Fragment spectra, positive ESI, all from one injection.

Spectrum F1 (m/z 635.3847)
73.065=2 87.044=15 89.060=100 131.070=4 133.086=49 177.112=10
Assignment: [M+H]+ of C28H58O15, probably HO-PEG14-OH, OCCOCCOCCOCCOCCOCCOCCOCCOCCOCCOCCOCCOCCOCCO. Eluted at 3.1 min.
Ranked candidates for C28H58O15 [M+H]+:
  HO-PEG14-OH, OCCOCCOCCOCCOCCOCCOCCOCCOCCOCCOCCOCCOCCOCCO (0.83)
  something else (0.17)
Annotated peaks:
  177.112 C8H17O4+ (piece *CCOCCOCCOCCO)
  89.060 C4H9O2+ (piece *CCOCCO)
  87.044 C4H7O2+

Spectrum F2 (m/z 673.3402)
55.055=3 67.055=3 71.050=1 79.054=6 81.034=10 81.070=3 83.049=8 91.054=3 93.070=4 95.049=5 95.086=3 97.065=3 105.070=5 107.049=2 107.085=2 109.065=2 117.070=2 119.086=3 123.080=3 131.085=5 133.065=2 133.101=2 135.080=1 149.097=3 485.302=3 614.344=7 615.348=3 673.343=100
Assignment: By mass alone: 149.097 C10H13O+, 131.085 C10H11+, 123.080 C8H11O+, 119.086 C9H11+, 117.070 C9H9+, 109.065 C7H9O+, 107.085 C8H11+, 107.049 C7H7O+, 105.070 C8H9+, 97.065 C6H9O+, 95.086 C7H11+, 95.049 C6H7O+, 93.070 C7H9+, 91.054 C7H7+, 83.049 C5H7O+, 81.070 C6H9+, 81.034 C5H5O+, 79.054 C6H7+, 71.050 C4H7O+, 67.055 C5H7+, 55.055 C4H7+. Commonly read as 91.054 (benzyl or tropylium), though other structures fit. Eluted at 3.1 min.

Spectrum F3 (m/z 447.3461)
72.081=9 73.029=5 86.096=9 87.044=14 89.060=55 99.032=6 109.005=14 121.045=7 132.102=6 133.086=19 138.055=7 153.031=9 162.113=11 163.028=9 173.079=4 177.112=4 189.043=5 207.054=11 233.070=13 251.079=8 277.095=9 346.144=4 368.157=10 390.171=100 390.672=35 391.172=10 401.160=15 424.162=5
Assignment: Best ion formula, uncertain: C28H47O4+. Much of the strong signal is not assigned to this ion. Eluted at 3.2 min.

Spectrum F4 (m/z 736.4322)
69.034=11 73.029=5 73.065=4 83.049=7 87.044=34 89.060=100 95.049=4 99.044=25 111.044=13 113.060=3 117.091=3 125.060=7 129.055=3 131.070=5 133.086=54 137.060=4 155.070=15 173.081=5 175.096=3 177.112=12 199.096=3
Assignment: Ion C32H66NO17+, likely [M+NH4]+ of C32H62O17; structure open. Eluted at 3.2 min.
Ranked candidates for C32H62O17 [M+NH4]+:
  OCCOCCOCCOCCOCCOCCOCCOC1COC2C(OCCOCCOCCOCCOCCOCCO)COC12 (in silico) (0.12)
  something else (0.88)
Annotated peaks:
  177.112 C8H17O4+
  173.081 C8H13O4+
  155.070 C8H11O3+
  137.060 C8H9O2+
  131.070 C6H11O3+
  125.060 C7H9O2+
  111.044 C6H7O2+
  99.044 C5H7O2+
  89.060 C4H9O2+
  87.044 C4H7O2+
  83.049 C5H7O+
  73.029 C3H5O2+
  69.034 C4H5O+

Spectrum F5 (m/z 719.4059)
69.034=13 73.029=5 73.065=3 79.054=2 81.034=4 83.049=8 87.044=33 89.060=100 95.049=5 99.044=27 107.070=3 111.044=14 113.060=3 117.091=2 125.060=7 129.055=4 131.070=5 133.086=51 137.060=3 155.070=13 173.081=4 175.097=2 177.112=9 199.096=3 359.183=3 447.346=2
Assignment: Best ion formula, uncertain: C32H63O17+. This ion alone may not settle the call. Eluted at 3.2 min.
Annotated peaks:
  177.112 C8H17O4+
  155.070 C8H11O3+
  131.070 C6H11O3+
  125.060 C7H9O2+
  111.044 C6H7O2+
  99.044 C5H7O2+
  95.049 C6H7O+
  89.060 C4H9O2+
  87.044 C4H7O2+
  83.049 C5H7O+
  81.034 C5H5O+
  73.029 C3H5O2+
  69.034 C4H5O+

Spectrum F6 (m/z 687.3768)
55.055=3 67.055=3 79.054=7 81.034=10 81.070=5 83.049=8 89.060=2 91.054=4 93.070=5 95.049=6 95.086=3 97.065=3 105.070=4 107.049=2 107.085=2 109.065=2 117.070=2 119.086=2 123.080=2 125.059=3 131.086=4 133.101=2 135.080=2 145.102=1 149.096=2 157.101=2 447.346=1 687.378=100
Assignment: Best ion formula, uncertain: C29H60NaO16+. This ion alone may not settle the call. Eluted at 3.2 min.
Annotated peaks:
  687.378 C29H60NaO16+ (precursor)
  447.346 C28H47O4+
  157.101 C12H13+
  149.096 C10H13O+
  145.102 C11H13+
  135.080 C9H11O+
  131.086 C10H11+
  125.059 C7H9O2+
  123.080 C8H11O+
  119.086 C9H11+
  117.070 C9H9+
  109.065 C7H9O+
  107.085 C8H11+
  107.049 C7H7O+
  105.070 C8H9+
  97.065 C6H9O+
  95.086 C7H11+
  95.049 C6H7O+
  93.070 C7H9+
  91.054 C7H7+
  89.060 C4H9O2+
  83.049 C5H7O+
  81.070 C6H9+
  81.034 C5H5O+
  79.054 C6H7+
  67.055 C5H7+
  55.055 C4H7+

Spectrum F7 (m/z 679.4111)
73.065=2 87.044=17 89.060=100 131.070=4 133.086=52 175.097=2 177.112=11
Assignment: [M+H]+ of C30H62O16, probably HO-PEG15-OH, OCCOCCOCCOCCOCCOCCOCCOCCOCCOCCOCCOCCOCCOCCOCCO. Eluted at 3.2 min.
Ranked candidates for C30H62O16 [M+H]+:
  HO-PEG15-OH, OCCOCCOCCOCCOCCOCCOCCOCCOCCOCCOCCOCCOCCOCCOCCO (0.86)
  something else (0.14)
Annotated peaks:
  177.112 C8H17O4+ (piece *CCOCCOCCOCCO)
  131.070 C6H11O3+
  89.060 C4H9O2+ (piece *CCOCCO)
  87.044 C4H7O2+

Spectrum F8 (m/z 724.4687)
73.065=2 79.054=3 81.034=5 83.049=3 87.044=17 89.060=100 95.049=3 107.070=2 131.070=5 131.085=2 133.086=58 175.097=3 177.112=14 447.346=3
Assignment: Best ion formula, uncertain: C32H70NO16+. Eluted at 3.2 min.
Ranked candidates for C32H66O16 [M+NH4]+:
  OCCOCCOCCOCCOCCOCCOCCOCCCCOCCOCCOCCOCCOCCOCCOCCO (in silico) (0.11)
  CCOCCOCCOCCOCCOCCOCCOCCOCCOCCOCCOCCOCCOCCOCCOCCO (0.04)
  something else (0.85)
Annotated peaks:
  177.112 C8H17O4+
  131.070 C6H11O3+
  89.060 C4H9O2+
  87.044 C4H7O2+
  81.034 C5H5O+

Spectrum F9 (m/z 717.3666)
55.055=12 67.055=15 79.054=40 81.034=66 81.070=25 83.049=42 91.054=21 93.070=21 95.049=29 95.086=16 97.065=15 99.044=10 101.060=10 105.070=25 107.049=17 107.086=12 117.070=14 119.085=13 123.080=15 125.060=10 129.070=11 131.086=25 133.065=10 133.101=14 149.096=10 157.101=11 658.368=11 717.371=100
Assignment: By mass alone: 157.101 C12H13+, 149.096 C10H13O+, 131.086 C10H11+, 129.070 C10H9+, 125.060 C7H9O2+, 123.080 C8H11O+, 119.085 C9H11+, 117.070 C9H9+, 107.086 C8H11+, 107.049 C7H7O+, 105.070 C8H9+, 101.060 C5H9O2+, 99.044 C5H7O2+, 97.065 C6H9O+, 95.086 C7H11+, 95.049 C6H7O+, 93.070 C7H9+, 91.054 C7H7+, 83.049 C5H7O+, 81.070 C6H9+, 81.034 C5H5O+, 79.054 C6H7+, 67.055 C5H7+, 55.055 C4H7+. Commonly read as 91.054 (benzyl or tropylium), though other structures fit. Tentative formulas, best first: C35H57O15+ (100% of fragment height). Eluted at 3.2 min.

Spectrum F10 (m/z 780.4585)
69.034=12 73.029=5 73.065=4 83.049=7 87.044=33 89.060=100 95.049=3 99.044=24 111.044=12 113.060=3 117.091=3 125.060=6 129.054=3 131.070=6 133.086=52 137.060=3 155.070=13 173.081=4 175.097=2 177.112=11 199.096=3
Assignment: By mass alone: 155.070 C8H11O3+, 131.070 C6H11O3+, 125.060 C7H9O2+, 111.044 C6H7O2+, 99.044 C5H7O2+, 89.060 C4H9O2+, 87.044 C4H7O2+, 83.049 C5H7O+, 73.029 C3H5O2+, 69.034 C4H5O+. Commonly read as 89.060 (polyethylene glycol unit), though other structures fit. Eluted at 3.2 min.

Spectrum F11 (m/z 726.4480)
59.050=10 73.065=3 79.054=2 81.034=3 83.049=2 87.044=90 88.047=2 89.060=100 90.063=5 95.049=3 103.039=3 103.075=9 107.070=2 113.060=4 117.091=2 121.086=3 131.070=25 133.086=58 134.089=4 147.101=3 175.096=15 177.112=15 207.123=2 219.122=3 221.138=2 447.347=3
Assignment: Ion C31H68NO17+, likely [M+NH4]+ of C31H64O17; structure open. Eluted at 3.2 min.
Annotated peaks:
  177.112 C8H17O4+
  175.096 C8H15O4+
  131.070 C6H11O3+
  103.075 C5H11O2+
  89.060 C4H9O2+
  87.044 C4H7O2+
  59.050 C3H7O+

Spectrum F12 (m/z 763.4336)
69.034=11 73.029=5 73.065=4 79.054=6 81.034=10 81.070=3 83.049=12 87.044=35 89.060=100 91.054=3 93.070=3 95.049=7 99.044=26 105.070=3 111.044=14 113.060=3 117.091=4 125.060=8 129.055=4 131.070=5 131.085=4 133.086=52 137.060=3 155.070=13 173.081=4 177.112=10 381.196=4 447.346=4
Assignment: By mass alone: 155.070 C8H11O3+, 131.070 C6H11O3+, 125.060 C7H9O2+, 111.044 C6H7O2+, 99.044 C5H7O2+, 95.049 C6H7O+, 89.060 C4H9O2+, 87.044 C4H7O2+, 83.049 C5H7O+, 81.034 C5H5O+, 79.054 C6H7+, 69.034 C4H5O+. Commonly read as 89.060 (polyethylene glycol unit), though other structures fit. Eluted at 3.2 min.

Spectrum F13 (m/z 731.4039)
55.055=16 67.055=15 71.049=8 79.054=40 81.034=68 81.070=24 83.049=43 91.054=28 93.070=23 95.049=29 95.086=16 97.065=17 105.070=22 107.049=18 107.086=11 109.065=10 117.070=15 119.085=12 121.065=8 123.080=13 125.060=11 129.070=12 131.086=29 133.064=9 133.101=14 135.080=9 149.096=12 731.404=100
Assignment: Best ion formula, uncertain: C31H64NaO17+. This ion alone may not settle the call. Eluted at 3.3 min.
Annotated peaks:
  731.404 C31H64NaO17+ (precursor)
  149.096 C10H13O+
  135.080 C9H11O+
  133.064 C9H9O+
  131.086 C10H11+
  129.070 C10H9+
  125.060 C7H9O2+
  123.080 C8H11O+
  121.065 C8H9O+
  119.085 C9H11+
  117.070 C9H9+
  109.065 C7H9O+
  107.086 C8H11+
  107.049 C7H7O+
  105.070 C8H9+
  97.065 C6H9O+
  95.086 C7H11+
  95.049 C6H7O+
  93.070 C7H9+
  91.054 C7H7+
  83.049 C5H7O+
  81.070 C6H9+
  81.034 C5H5O+
  79.054 C6H7+
  71.049 C4H7O+
  67.055 C5H7+
  55.055 C4H7+

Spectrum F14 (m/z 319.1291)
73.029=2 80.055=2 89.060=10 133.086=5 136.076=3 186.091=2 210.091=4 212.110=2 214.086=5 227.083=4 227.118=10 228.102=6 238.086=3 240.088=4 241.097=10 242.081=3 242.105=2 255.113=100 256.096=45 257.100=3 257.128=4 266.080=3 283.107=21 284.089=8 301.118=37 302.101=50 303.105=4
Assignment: Ion C16H19N2O5+, likely [M+H]+ of C16H18N2O5; structure open. Eluted at 3.3 min.
Ranked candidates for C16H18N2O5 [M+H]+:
  C=CC1=C(C)C(=O)NC1=CC1(O)NC(=O)C(CCC(=O)O)=C1C (0.16)
  C=CC1=C(C)C(=O)NC1(O)C=C1NC(=O)C(CCC(=O)O)=C1C (0.15)
  C=CC1=C(C)C(O)(C=C2NC(=O)C(CCC(=O)O)=C2C)NC1=O (0.12)
  C=CC1=C(C)C(=CC2(O)NC(=O)C(CCC(=O)O)=C2C)NC1=O (0.12)
  something else (0.45)
Annotated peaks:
  301.118 C16H17N2O4+
  283.107 C16H15N2O3+
  257.128 C15H17N2O2+
  256.096 C15H14NO3+
  255.113 C15H15N2O2+
  241.097 C14H13N2O2+
  228.102 C14H14NO2+
  227.118 C14H15N2O+
  214.086 C13H12NO2+
  210.091 C14H12NO+
  89.060 C4H9O2+

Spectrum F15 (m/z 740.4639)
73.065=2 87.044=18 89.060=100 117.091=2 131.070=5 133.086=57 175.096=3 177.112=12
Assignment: [M+NH4]+ of C32H66O17, probably HO-PEG16-OH, OCCOCCOCCOCCOCCOCCOCCOCCOCCOCCOCCOCCOCCOCCOCCOCCO. Eluted at 3.3 min.
Ranked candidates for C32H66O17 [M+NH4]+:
  HO-PEG16-OH, OCCOCCOCCOCCOCCOCCOCCOCCOCCOCCOCCOCCOCCOCCOCCOCCO (0.84)
  something else (0.16)
Annotated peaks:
  177.112 C8H17O4+ (piece *CCOCCOCCOCCO)
  131.070 C6H11O3+
  89.060 C4H9O2+ (piece *CCOCCO)
  87.044 C4H7O2+

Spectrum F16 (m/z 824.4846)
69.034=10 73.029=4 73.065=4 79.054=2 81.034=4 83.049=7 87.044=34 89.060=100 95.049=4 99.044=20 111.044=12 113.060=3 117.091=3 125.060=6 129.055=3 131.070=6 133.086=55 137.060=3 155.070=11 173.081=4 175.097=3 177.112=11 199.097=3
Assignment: Best ion formula, uncertain: C36H74NO19+. Eluted at 3.3 min.
Ranked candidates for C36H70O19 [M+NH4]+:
  OCCOCCOCCOCCOCCOCCOCCOCCOC1COC2C(OCCOCCOCCOCCOCCOCCOCCO)COC12 (in silico) (0.09)
  OCCOCCOCCOCCOCCOCCOCCOCCOCCOC1COC2C(OCCOCCOCCOCCOCCOCCO)COC12 (in silico) (0.03)
  something else (0.88)
Annotated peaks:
  177.112 C8H17O4+
  155.070 C8H11O3+
  131.070 C6H11O3+
  125.060 C7H9O2+
  111.044 C6H7O2+
  99.044 C5H7O2+
  95.049 C6H7O+
  89.060 C4H9O2+
  87.044 C4H7O2+
  83.049 C5H7O+
  73.029 C3H5O2+
  69.034 C4H5O+

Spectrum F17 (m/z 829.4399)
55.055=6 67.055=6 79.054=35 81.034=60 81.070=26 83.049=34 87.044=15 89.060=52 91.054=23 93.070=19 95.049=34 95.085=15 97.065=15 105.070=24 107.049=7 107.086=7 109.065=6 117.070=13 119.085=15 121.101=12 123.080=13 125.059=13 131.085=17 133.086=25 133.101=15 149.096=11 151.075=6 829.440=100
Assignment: By mass alone: 151.075 C9H11O2+, 149.096 C10H13O+, 131.085 C10H11+, 125.059 C7H9O2+, 123.080 C8H11O+, 119.085 C9H11+, 117.070 C9H9+, 109.065 C7H9O+, 107.086 C8H11+, 107.049 C7H7O+, 105.070 C8H9+, 97.065 C6H9O+, 95.085 C7H11+, 95.049 C6H7O+, 93.070 C7H9+, 91.054 C7H7+, 89.060 C4H9O2+, 87.044 C4H7O2+, 83.049 C5H7O+, 81.070 C6H9+, 81.034 C5H5O+, 79.054 C6H7+, 67.055 C5H7+, 55.055 C4H7+. Commonly read as 91.054 (benzyl or tropylium), 89.060 (polyethylene glycol unit), though other structures fit. Eluted at 3.3 min.

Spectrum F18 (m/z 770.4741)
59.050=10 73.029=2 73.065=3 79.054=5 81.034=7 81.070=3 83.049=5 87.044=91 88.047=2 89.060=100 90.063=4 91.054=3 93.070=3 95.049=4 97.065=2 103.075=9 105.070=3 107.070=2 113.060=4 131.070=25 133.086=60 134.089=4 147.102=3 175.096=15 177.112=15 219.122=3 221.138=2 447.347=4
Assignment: Best ion formula, uncertain: C33H72NO18+. Eluted at 3.3 min.
Annotated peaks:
  177.112 C8H17O4+
  175.096 C8H15O4+
  131.070 C6H11O3+
  113.060 C6H9O2+
  103.075 C5H11O2+
  89.060 C4H9O2+
  87.044 C4H7O2+
  83.049 C5H7O+
  81.034 C5H5O+
  79.054 C6H7+
  59.050 C3H7O+

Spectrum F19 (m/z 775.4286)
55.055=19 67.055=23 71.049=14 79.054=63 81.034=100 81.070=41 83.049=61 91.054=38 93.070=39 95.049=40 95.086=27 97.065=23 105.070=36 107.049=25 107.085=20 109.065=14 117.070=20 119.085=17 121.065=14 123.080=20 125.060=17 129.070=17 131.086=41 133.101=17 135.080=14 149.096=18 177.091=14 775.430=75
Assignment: By mass alone: 149.096 C10H13O+, 135.080 C9H11O+, 131.086 C10H11+, 129.070 C10H9+, 125.060 C7H9O2+, 123.080 C8H11O+, 121.065 C8H9O+, 119.085 C9H11+, 117.070 C9H9+, 109.065 C7H9O+, 107.085 C8H11+, 107.049 C7H7O+, 105.070 C8H9+, 97.065 C6H9O+, 95.086 C7H11+, 95.049 C6H7O+, 93.070 C7H9+, 91.054 C7H7+, 83.049 C5H7O+, 81.070 C6H9+, 81.034 C5H5O+, 79.054 C6H7+, 71.049 C4H7O+, 67.055 C5H7+, 55.055 C4H7+. Commonly read as 91.054 (benzyl or tropylium), though other structures fit. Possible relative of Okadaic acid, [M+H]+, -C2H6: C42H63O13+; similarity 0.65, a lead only. Eluted at 3.3 min.

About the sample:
Organism: Homo sapiens
Mass spectrometer: Q Exactive
Study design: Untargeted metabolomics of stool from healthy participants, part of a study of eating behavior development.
This injection: clinical group: healthy; extract: ethanol-water (9:1); material: stool; method: C18 RP-UHPLC, Q Exactive, positive mode
Study: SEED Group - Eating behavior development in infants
